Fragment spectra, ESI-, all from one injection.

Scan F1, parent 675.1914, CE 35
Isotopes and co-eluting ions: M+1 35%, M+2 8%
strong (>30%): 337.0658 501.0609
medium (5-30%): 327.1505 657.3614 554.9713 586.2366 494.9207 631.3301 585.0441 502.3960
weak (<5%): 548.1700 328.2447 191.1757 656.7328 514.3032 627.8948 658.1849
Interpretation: [2M-H]- of C16H18O8; a weak lead is O=C(C=Cc1ccc(O)cc1)OC1CC(O)(C(=O)O)CC(O)C1O or something close to it. Another ion of the same compound would help confirm this. Estimated probability 0.57. RT 1110 s.

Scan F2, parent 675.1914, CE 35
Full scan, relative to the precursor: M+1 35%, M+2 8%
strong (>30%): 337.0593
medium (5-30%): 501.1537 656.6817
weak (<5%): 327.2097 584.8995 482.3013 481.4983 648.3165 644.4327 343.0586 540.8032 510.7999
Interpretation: [2M-H]- of C16H18O8; a weak lead is O=C(C=Cc1ccc(O)cc1)OC1CC(O)(C(=O)O)CC(O)C1O or something close to it. Another ion of the same compound would help confirm this. Estimated probability 0.57. RT 1109 s.
Peak formulas, by exact mass: 501.1537 C29H25O8- loss of C3H10O8

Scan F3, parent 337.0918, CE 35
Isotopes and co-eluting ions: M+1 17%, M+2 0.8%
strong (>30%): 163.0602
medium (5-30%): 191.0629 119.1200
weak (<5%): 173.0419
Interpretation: [M-H]- of C16H18O8; a weak lead is O=C(C=Cc1ccc(O)cc1)OC1CC(O)(C(=O)O)CC(O)C1O or something close to it. A better scan would help confirm this. Estimated probability 0.59. RT 1116 s.
Peak formulas, by exact mass: 163.0602 C6H11O5- loss of C10H6O3
Candidates for C16H18O8 [M-H]-, with the chance of each: O=C(C=Cc1ccc(O)cc1)OC1CC(O)(C(=O)O)CC(O)C1O, p=29% | something else, p=71%

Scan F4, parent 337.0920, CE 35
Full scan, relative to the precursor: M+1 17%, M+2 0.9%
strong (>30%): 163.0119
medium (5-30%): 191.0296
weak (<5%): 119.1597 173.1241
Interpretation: The ion is C16H17O8-. A better scan would help confirm this. Some main peaks are unassigned, so the spectrum may be mixed. RT 1114 s.

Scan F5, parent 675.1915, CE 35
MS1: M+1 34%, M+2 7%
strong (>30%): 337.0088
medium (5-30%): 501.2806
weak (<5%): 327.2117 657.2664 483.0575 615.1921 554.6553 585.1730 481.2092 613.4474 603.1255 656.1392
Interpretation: The ion is C32H35O16-. Another ion of the same compound would help confirm this. Some main peaks are unassigned, so the spectrum may be mixed. RT 1111 s.

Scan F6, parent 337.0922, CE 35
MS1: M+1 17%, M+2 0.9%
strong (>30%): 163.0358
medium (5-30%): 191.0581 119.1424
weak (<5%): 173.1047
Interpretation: The ion is C16H17O8-. A better scan would help confirm this. Some main peaks are unassigned, so the spectrum may be mixed. RT 1111 s.

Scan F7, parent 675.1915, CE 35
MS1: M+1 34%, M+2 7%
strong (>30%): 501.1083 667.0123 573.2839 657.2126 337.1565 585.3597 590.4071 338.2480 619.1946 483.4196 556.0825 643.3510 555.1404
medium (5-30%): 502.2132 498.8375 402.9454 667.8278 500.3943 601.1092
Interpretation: The ion is C32H35O16-. Another ion of the same compound would help confirm this. Some main peaks are unassigned, so the spectrum may be mixed. RT 1111 s.

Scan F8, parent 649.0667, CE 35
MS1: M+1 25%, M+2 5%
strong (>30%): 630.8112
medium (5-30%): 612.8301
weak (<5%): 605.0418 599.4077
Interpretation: Likely inorganic or metal-containing ion. Estimated probability 0.65. RT 1115 s.

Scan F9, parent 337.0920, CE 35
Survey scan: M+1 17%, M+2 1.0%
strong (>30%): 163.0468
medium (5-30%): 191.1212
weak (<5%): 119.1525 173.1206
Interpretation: The ion is C16H17O8-. A better scan would help confirm this. RT 1113 s.

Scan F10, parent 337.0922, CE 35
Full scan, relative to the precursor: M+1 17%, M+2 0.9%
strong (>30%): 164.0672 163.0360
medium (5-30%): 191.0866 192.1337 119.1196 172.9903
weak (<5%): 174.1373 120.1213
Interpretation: The ion is C16H17O8-. A better scan would help confirm this. Some main peaks are unassigned, so the spectrum may be mixed. RT 1112 s.

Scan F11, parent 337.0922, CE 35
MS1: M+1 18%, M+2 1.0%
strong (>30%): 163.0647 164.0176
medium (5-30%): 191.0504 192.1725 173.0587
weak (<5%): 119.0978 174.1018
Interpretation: The ion is C16H17O8-. A better scan would help confirm this. Some main peaks are unassigned, so the spectrum may be mixed. RT 1110 s.

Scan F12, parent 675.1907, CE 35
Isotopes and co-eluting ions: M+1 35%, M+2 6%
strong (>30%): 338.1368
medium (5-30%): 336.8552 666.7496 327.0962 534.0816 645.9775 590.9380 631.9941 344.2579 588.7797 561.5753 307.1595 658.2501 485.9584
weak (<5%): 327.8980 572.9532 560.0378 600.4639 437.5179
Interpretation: [2M-H]- of C16H18O8; a weak lead is O=C(C=Cc1ccc(O)cc1)OC1CC(O)(C(=O)O)CC(O)C1O or something close to it. Another ion of the same compound would help confirm this. Estimated probability 0.56. RT 1113 s.
Peak formulas, by exact mass: 327.0962 C11H19O11-

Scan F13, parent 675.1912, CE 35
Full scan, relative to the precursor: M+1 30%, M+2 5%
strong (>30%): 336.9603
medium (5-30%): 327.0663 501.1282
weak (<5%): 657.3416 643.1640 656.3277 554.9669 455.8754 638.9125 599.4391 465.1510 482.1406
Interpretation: The ion is C32H35O16-. Another ion of the same compound would help confirm this. Some main peaks are unassigned, so the spectrum may be mixed. RT 1114 s.

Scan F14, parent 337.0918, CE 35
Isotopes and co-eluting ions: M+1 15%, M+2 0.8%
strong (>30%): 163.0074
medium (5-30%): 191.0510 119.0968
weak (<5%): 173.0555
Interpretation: The ion is C16H17O8-. A better scan would help confirm this. Some main peaks are unassigned, so the spectrum may be mixed. RT 1118 s.

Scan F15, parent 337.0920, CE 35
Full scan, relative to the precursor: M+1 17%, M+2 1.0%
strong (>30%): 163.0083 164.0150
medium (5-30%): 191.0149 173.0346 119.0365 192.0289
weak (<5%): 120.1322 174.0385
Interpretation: The ion is C16H17O8-. A better scan would help confirm this. Some main peaks are unassigned, so the spectrum may be mixed. RT 1113 s.

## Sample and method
Listed for the study as a whole: Jatropha curcas, blank sample
Instrument: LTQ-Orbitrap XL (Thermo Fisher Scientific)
Sample metadata: organism: Jatropha curcas; tissue: fruit; dev stage: stage 2; isolate: KDRI2022_SE15_JC0002
Study: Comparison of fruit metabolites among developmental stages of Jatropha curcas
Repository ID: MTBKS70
